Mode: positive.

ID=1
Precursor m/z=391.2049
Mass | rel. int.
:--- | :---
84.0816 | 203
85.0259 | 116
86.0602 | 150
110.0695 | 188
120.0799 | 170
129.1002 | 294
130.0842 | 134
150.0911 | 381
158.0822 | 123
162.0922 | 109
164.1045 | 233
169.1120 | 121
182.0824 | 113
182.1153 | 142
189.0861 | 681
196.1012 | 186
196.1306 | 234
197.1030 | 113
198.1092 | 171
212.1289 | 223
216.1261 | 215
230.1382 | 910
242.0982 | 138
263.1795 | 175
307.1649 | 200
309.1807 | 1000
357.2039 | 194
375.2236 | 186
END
Tentative composition C17H31N2O8+. A better scan would help confirm this. Retention time: 2.1 min.
Peak formulas, by exact mass: 309.1807 C16H25N2O4+ (loss of CH6O4); 307.1649 C16H23N2O4+ (loss of CH8O4); 230.1382 C11H20NO4+; 212.1289 C11H18NO3+; 197.1030 C7H17O6+; 189.0861 C7H13N2O4+; 162.0922 C10H12NO+; 150.0911 C9H12NO+; 120.0799 C8H10N+; 86.0602 C4H8NO+; 84.0816 C5H10N+

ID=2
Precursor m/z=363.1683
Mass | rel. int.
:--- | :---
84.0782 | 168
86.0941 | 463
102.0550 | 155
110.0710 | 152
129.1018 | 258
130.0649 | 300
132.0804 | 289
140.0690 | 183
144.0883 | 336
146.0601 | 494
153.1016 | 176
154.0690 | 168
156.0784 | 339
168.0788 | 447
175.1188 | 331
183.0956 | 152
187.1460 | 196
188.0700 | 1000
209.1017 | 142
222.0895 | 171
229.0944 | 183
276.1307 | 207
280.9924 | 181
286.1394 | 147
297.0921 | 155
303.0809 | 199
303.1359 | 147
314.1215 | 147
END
Tentative composition C14H27N4O5S+. The call may need more than this one scan. Retention time: 2.1 min.
Peak formulas, by exact mass: 303.1359 C13H23N2O4S+ (loss of CH4N2O); 286.1394 C12H20N3O5+ (loss of C2H7NS); 222.0895 C7H16N3O3S+; 188.0700 C11H10NO2+; 183.0956 C9H15N2S+; 175.1188 C6H15N4O2+; 168.0788 C9H12O3+•; 154.0690 C8H12NS+; 153.1016 C8H13N2O+; 146.0601 C9H8NO+; 140.0690 C5H8N4O+•; 132.0804 C9H10N+; 130.0649 C9H8N+; 129.1018 C6H13N2O+; 110.0710 C5H8N3+; 102.0550 C4H8NO2+

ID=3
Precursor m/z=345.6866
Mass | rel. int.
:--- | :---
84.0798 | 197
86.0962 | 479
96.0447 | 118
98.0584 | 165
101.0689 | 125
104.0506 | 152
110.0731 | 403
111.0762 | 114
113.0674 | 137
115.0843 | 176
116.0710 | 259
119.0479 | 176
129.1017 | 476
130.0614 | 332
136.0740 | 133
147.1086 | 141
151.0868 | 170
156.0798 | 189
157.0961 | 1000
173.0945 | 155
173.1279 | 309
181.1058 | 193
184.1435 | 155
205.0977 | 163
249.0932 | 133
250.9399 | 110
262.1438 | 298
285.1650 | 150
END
Fragments with one fitting formula: 116.0710 C5H10NO2+, 96.0447 C5H6NO+, 86.0962 C5H12N+, 84.0798 C5H10N+. Retention time: 2.1 min.

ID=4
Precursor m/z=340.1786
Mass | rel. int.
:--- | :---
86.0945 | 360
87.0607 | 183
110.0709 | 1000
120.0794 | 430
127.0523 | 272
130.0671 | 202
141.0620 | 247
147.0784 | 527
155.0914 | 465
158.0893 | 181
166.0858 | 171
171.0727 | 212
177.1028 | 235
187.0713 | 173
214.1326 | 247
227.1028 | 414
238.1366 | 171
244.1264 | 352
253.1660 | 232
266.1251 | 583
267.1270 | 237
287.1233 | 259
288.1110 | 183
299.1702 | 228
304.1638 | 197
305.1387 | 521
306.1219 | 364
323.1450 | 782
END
Tentative composition C18H22N5O2+. A better scan would help confirm this. Much of the strong signal is not assigned to this ion. Retention time: 2.1 min.

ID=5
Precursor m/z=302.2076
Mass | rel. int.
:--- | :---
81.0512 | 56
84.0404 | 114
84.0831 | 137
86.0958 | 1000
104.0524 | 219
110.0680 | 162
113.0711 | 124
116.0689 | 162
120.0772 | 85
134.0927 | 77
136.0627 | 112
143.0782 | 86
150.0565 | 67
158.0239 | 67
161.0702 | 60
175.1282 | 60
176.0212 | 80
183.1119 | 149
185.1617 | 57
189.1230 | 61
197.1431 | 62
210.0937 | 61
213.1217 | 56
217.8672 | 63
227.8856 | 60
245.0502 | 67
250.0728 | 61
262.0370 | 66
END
Tentative composition C14H28N3O4+. A better scan would help confirm this. Retention time: 2.2 min.
Structure candidates for C14H27N3O4 [M+H]+, most likely first: Ile-Gly-Ile, CCC(C)C(N)C(=O)NCC(=O)NC(C(=O)O)C(C)CC, p=0.12; Ile-Leu-Gly, CCC(C)C(N)C(=O)NC(CC(C)C)C(=O)NCC(=O)O, p=0.05; Ile-Ile-Gly, CCC(C)C(N)C(=O)NC(C(=O)NCC(=O)O)C(C)CC, p=0.05; Leu-Ile-Gly, CCC(C)C(NC(=O)C(N)CC(C)C)C(=O)NCC(=O)O, p=0.04; none of these, p=0.74
Peak formulas, by exact mass: 189.1230 C8H17N2O3+; 183.1119 C9H15N2O2+; 161.0702 C9H9N2O+; 136.0627 C7H8N2O+•; 134.0927 C4H12N3O2+; 120.0772 C3H10N3O2+; 113.0711 C5H9N2O+; 86.0958 C5H12N+

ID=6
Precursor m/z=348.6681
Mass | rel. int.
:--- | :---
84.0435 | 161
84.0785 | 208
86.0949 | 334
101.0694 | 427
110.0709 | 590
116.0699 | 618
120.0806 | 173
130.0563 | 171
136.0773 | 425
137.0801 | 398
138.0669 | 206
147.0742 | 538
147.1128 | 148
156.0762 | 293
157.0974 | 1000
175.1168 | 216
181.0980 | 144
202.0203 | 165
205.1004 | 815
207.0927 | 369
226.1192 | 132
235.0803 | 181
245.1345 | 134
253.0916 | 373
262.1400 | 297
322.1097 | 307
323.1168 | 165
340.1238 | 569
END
Fragments with one fitting formula: 147.1128 C6H15N2O2+, 120.0806 C8H10N+, 116.0699 C5H10NO2+, 110.0709 C5H8N3+, 84.0435 C4H6NO+. Retention time: 2.2 min.

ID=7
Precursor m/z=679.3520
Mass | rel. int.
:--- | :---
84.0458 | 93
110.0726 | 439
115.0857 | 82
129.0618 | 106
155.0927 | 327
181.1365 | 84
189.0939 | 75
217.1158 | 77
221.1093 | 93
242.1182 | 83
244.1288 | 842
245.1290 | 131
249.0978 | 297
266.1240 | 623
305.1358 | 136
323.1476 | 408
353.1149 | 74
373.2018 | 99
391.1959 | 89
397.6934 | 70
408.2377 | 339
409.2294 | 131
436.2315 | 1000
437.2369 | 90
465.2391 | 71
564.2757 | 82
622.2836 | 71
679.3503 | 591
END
Tentative composition C29H47N10O9+. Retention time: 2.2 min.
Structure candidates for C29H46N10O9 [M+H]+, most likely first: CC(C)CC(NC(=O)CNC(=O)C(CCC(N)=O)NC(=O)C(N)Cc1cnc[nH]1)C(=O)N1CCCC1C(=O)NC(CCC(N)=O)C(=O)O, p=0.35; CC(NC(=O)C(NC(=O)C(Cc1cnc[nH]1)NC(=O)C(N)CCC(N)=O)C(C)C)C(=O)N1CCCC1C(=O)NC(CCC(N)=O)C(=O)O (in silico), p=0.09; none of these, p=0.56
Peak formulas, by exact mass: 679.3503 C29H47N10O9+ (precursor); 564.2757 C25H38N7O8+; 245.1290 C14H17N2O2+; 244.1288 C10H18N3O4+; 242.1182 C15H16NO2+; 155.0927 C6H11N4O+; 115.0857 C5H11N2O+

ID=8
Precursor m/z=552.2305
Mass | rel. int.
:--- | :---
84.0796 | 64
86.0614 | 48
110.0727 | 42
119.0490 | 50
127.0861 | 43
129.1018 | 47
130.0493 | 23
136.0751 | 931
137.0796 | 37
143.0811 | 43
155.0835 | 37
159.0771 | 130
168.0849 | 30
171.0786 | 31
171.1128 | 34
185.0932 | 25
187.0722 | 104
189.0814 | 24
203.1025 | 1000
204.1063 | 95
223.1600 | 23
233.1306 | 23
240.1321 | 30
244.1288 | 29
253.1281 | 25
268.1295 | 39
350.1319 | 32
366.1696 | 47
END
[M+H]+ of C24H33N5O10; a weak lead is CC(NC(=O)C(N)CC(=O)O)C(=O)NC(Cc1ccc(O)cc1)C(=O)N1CCCC1C(=O)NC(CO)C(=O)O or something close to it. Class: Polypeptides. Retention time: 2.2 min.
Structure candidates for C24H33N5O10 [M+H]+, most likely first: CC(NC(=O)C(N)CC(=O)O)C(=O)NC(Cc1ccc(O)cc1)C(=O)N1CCCC1C(=O)NC(CO)C(=O)O, p=0.52; none of these, p=0.48
Peak formulas, by exact mass: 366.1696 C22H24NO4+; 203.1025 C8H15N2O4+; 187.0722 C7H11N2O4+; 159.0771 C6H11N2O3+; 143.0811 C6H11N2O2+; 136.0751 C8H10NO+; 129.1018 C6H13N2O+; 127.0861 C6H11N2O+; 119.0490 C8H7O+

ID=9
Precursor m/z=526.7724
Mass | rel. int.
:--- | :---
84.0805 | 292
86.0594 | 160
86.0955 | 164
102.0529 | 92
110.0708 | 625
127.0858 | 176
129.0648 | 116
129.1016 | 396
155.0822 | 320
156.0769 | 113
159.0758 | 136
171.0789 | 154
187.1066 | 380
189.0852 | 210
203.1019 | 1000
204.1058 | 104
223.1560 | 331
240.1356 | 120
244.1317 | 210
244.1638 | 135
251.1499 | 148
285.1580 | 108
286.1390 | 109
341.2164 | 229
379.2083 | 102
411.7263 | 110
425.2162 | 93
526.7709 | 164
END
Fragments with one fitting formula: 159.0758 C6H11N2O3+, 110.0708 C5H8N3+, 86.0955 C5H12N+, 86.0594 C4H8NO+, 84.0805 C5H10N+. Retention time: 2.2 min.

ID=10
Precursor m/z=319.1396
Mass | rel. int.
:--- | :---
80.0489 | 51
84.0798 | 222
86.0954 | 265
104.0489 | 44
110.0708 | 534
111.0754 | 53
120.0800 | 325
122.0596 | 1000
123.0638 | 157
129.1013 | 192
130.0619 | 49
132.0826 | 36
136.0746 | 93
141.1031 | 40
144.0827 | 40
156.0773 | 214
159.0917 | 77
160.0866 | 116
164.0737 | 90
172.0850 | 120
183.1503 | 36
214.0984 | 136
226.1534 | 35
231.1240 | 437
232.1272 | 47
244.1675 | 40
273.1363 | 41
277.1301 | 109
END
Likely formula C15H18N4O4 ([M+H]+, ion C15H19N4O4+). Class: Carboxylic acids and derivatives. Retention time: 2.3 min.
Peak formulas, by exact mass: 277.1301 C13H17N4O3+ (loss of C2H2O); 231.1240 C12H15N4O+ (loss of C3H4O3); 160.0866 C9H10N3+; 159.0917 C10H11N2+; 156.0773 C6H10N3O2+; 130.0619 C4H8N3O2+; 129.1013 C6H13N2O+; 122.0596 C7H8NO+; 120.0800 C8H10N+; 110.0708 C5H8N3+; 104.0489 C7H6N+; 86.0954 C5H12N+; 84.0798 C5H10N+; 80.0489 C5H6N+

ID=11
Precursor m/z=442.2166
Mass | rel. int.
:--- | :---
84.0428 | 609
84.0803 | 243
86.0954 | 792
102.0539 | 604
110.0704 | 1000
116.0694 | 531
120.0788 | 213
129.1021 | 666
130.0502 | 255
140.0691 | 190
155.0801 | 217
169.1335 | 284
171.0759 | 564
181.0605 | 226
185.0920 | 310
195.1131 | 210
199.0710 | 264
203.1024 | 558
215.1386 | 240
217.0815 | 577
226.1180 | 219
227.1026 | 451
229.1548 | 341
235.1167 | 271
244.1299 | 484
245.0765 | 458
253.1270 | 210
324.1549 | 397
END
Fragments with one fitting formula: 171.0759 C7H11N2O3+, 130.0502 C5H8NO3+, 110.0704 C5H8N3+, 86.0954 C5H12N+, 84.0803 C5H10N+. Retention time: 2.4 min.

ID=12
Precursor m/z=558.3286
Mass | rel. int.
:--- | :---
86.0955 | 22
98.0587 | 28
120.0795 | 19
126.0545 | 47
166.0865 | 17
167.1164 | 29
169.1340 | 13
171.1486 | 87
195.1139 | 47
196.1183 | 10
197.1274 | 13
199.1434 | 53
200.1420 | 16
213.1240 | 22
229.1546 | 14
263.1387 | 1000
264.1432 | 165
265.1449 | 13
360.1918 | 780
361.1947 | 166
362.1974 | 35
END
[M+H]+ of C29H43N5O6; probably CC(C)C(N)C(=O)NC(C(=O)N1CCCC1C(=O)N1CCCC1C(=O)NC(Cc1ccccc1)C(=O)O)C(C)C or a near isomer. Class: Polypeptides. Retention time: 2.7 min.
Structure candidates for C29H43N5O6 [M+H]+, most likely first: CC(C)C(N)C(=O)NC(C(=O)N1CCCC1C(=O)N1CCCC1C(=O)NC(Cc1ccccc1)C(=O)O)C(C)C, p=0.78; none of these, p=0.22
Peak formulas, by exact mass: 360.1918 C19H26N3O4+; 263.1387 C14H19N2O3+; 199.1434 C10H19N2O2+; 195.1139 C10H15N2O2+; 171.1486 C9H19N2O+; 126.0545 C6H8NO2+

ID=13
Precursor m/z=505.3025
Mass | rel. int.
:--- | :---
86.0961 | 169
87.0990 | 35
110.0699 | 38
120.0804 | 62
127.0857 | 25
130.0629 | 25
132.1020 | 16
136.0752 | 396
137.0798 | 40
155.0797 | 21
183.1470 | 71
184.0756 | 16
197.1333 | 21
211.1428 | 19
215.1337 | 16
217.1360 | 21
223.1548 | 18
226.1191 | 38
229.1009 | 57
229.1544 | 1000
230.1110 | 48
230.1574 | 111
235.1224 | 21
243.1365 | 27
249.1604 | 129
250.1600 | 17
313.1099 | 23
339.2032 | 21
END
[M+H]+ of C26H40N4O6; a weak lead is CCC(C)C(NC(=O)C1CCCN1C(=O)C(NC(=O)C(N)Cc1ccc(O)cc1)C(C)CC)C(=O)O or something close to it. Retention time: 2.7 min.
Structure candidates for C26H40N4O6 [M+H]+, most likely first: CCC(C)C(NC(=O)C1CCCN1C(=O)C(NC(=O)C(N)Cc1ccc(O)cc1)C(C)CC)C(=O)O, p=0.38; CCC(C)C(NC(=O)C1CCCN1C(=O)C(CC(C)C)NC(=O)C(N)Cc1ccc(O)cc1)C(=O)O (in silico), p=0.03; CCC(C)C(NC(=O)C(N)Cc1ccc(O)cc1)C(=O)N1CCCC1C(=O)NC(CC(C)C)C(=O)O (in silico), p=0.03; none of these, p=0.56
Peak formulas, by exact mass: 249.1604 C14H21N2O2+; 229.1544 C11H21N2O3+; 229.1009 C18H13+; 136.0752 C8H10NO+; 120.0804 C8H10N+; 86.0961 C5H12N+

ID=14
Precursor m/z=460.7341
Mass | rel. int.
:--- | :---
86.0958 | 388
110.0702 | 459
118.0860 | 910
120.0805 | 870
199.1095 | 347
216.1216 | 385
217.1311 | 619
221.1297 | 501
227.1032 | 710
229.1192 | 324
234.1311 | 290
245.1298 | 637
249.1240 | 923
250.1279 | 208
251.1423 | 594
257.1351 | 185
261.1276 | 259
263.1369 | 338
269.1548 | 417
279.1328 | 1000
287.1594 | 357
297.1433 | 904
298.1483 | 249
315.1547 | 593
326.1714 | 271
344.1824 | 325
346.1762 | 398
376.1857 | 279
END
Fragments with one fitting formula: 120.0805 C8H10N+, 118.0860 C5H12NO2+, 86.0958 C5H12N+. Retention time: 2.7 min.

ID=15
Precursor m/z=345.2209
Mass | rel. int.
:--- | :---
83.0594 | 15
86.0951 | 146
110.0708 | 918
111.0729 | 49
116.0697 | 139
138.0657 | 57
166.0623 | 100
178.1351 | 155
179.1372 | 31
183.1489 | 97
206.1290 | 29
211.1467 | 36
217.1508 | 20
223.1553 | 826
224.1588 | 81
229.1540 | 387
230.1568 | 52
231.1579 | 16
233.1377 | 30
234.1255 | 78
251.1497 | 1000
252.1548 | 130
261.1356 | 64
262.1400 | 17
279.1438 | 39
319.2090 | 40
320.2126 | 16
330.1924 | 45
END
Reads as magnesium adduct ion (MgC13H34N2O5Na+). Retention time: 2.7 min.

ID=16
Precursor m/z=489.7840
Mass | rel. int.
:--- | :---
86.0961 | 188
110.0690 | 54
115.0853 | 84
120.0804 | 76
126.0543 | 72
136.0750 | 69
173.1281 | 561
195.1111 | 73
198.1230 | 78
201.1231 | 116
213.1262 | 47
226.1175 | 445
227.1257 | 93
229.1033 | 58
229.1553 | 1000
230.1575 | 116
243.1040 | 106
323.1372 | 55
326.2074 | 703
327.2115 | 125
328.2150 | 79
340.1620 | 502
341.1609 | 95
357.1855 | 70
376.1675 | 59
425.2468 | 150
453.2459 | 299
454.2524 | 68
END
Fragments with one fitting formula: 120.0804 C8H10N+, 86.0961 C5H12N+. Retention time: 2.8 min.

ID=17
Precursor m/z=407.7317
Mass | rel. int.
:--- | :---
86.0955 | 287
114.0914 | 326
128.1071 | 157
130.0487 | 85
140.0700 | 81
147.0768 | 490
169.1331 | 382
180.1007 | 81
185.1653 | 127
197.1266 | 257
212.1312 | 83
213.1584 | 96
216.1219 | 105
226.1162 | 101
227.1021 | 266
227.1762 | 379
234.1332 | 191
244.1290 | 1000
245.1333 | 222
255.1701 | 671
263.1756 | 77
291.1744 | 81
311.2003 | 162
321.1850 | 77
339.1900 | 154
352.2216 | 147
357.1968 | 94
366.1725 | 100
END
Fragments with one fitting formula: 128.1071 C7H14NO+, 86.0955 C5H12N+. Retention time: 2.8 min.

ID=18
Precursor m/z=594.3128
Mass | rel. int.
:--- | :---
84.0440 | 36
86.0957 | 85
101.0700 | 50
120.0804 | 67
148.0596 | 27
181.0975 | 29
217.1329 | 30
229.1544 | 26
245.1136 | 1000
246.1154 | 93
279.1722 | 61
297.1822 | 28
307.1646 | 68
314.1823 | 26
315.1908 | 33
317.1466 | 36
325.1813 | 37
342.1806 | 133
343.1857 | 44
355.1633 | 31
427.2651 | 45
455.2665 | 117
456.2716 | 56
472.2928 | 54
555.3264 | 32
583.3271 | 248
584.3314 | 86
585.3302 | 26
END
Fragments with one fitting formula: 120.0804 C8H10N+, 101.0700 C4H9N2O+, 86.0957 C5H12N+. Retention time: 2.8 min.

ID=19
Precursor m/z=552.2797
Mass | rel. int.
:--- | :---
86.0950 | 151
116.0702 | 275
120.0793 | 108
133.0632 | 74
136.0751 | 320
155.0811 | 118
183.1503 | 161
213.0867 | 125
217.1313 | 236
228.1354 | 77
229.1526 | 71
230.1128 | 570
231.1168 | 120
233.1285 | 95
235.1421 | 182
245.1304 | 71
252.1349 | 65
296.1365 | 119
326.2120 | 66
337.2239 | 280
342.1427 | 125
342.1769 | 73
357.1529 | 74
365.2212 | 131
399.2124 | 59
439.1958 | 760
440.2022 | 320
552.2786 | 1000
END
[M+Na]+ of C27H39N5O6; a weak lead is CCC(C)C(NC(=O)C1CCCN1C(=O)C(Cc1ccccc1)NC(=O)C1CCCN1C(=O)CN)C(=O)O or something close to it. Retention time: 2.9 min.
Structure candidates for C27H39N5O6 [M+Na]+, most likely first: CCC(C)C(NC(=O)C1CCCN1C(=O)C(Cc1ccccc1)NC(=O)C1CCCN1C(=O)CN)C(=O)O, p=0.11; CC(C)CC(NC(=O)C1CCCN1C(=O)C(Cc1ccccc1)NC(=O)C1CCCN1C(=O)CN)C(=O)O, p=0.05; none of these, p=0.84
Peak formulas, by exact mass: 552.2786 C27H39N5NaO6+ (precursor); 440.2022 C23H31NNaO6+; 357.1529 C16H22N4NaO4+; 326.2120 C21H28NO2+; 235.1421 C11H20N2NaO2+; 233.1285 C13H17N2O2+; 230.1128 C9H16N3O4+; 229.1526 C9H22N2NaO3+; 217.1313 C11H18N2NaO+; 213.0867 C9H13N2O4+; 183.1503 C10H19N2O+; 155.0811 C7H11N2O2+; 136.0751 C8H10NO+; 120.0793 C6H11NNa+; 116.0702 C5H10NO2+

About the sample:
Instrument: maXis
Study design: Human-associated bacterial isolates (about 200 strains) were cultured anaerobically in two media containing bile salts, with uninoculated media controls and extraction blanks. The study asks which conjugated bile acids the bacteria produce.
Time: 72 h anaerobic incubation
Run type: medium control
Extract: methanol
Method: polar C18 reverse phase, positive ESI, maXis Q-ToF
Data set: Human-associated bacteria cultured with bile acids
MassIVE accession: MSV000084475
